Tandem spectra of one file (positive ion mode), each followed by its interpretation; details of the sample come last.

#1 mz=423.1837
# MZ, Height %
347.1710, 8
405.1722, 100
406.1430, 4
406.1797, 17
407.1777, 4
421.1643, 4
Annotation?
Best ion formula, uncertain: C16H32NaO11+. Retention time: 2.5 min.
Assigned peaks: 347.1710 C16H27O8+ (loss of H5NaO3); 405.1722 C16H30NaO10+ (loss of H2O)

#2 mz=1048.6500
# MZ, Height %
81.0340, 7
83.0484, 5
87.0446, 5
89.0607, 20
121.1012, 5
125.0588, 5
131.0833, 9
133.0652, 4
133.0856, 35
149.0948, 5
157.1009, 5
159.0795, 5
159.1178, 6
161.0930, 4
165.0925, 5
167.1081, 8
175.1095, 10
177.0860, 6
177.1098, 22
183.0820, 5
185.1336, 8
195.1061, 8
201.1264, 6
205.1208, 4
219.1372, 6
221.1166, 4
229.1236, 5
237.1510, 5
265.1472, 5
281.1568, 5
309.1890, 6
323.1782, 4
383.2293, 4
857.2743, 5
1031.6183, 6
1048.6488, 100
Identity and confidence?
Mass differences fit NH3 to 1031.6183. Small ions: 157.1009 C12H13+, 121.1012 C9H13+, 87.0446 C4H7O2+, 81.0340 C5H5O+. No confident formula. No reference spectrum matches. Retention time: 3.5 min.

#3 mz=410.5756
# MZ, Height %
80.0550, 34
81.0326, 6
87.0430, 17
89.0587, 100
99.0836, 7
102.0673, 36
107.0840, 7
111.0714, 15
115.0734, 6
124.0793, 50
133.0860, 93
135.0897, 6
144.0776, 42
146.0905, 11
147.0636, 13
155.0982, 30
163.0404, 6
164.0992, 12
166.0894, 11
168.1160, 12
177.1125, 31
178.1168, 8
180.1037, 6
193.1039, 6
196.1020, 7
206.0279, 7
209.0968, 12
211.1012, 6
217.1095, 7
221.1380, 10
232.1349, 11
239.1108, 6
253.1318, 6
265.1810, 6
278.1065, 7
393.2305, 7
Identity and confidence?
Small ions: 89.0587 C4H9O2+, 87.0430 C4H7O2+. Commonly read as 89.0587 (polyethylene glycol unit), though other structures fit. No confident formula. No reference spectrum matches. Retention time: 3.7 min.

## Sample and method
Sample origin: Homo sapiens
MS platform: maXis
Study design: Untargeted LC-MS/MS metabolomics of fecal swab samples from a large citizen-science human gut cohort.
Clinical group: unhealthy (not otherwise specified)
Extract: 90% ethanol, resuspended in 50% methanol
Material: feces
Data set: AmericanGut3K dataset
